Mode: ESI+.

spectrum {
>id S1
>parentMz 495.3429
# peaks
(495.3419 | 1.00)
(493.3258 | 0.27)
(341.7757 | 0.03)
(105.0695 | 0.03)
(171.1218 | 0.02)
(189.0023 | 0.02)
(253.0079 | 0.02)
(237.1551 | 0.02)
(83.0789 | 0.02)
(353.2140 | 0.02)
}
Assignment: Best ion formula, uncertain: C30H48NaO4+. Elutes at 5.2 min.

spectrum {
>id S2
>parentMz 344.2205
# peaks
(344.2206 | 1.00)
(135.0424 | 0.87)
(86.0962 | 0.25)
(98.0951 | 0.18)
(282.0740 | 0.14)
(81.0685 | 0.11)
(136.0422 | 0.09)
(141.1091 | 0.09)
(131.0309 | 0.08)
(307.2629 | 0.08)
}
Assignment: Likely formula C21H29NO3 ([M+H]+, ion C21H30NO3+). Class: Benzodioxoles. Estimated probability 0.90. Elutes at 5.2 min.
Chance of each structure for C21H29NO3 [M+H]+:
  Piperolein B, O=C(CCCCCCC=Cc1ccc2c(c1)OCO2)N1CCCCC1, p=0.31
  O=C(CCCCCCCC=Cc1ccc2c(c1)OCO2)N1CCCC1, p=0.05
  not listed, p=0.64
Annotated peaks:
  344.2206: C21H30NO3+ (precursor)
  135.0424: C8H7O2+
  98.0951: C6H12N+
  86.0962: C5H12N+

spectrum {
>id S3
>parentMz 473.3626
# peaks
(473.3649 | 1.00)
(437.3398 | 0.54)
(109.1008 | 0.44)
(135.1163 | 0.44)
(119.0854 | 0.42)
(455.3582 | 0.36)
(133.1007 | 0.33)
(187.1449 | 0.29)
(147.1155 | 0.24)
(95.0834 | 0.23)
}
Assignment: Neutral losses: 2 H2O to 437.3398. Small ions: 147.1155 C11H15+, 135.1163 C10H15+, 133.1007 C10H13+, 119.0854 C9H11+, 109.1008 C8H13+. Elutes at 5.2 min.

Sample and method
Species: Homo sapiens
Mass spectrometer: maXis
Extract: methanol-water (1:1)
Material: feces
Method: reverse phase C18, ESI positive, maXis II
Clinical group: healthy
Dataset: twin study
Accession: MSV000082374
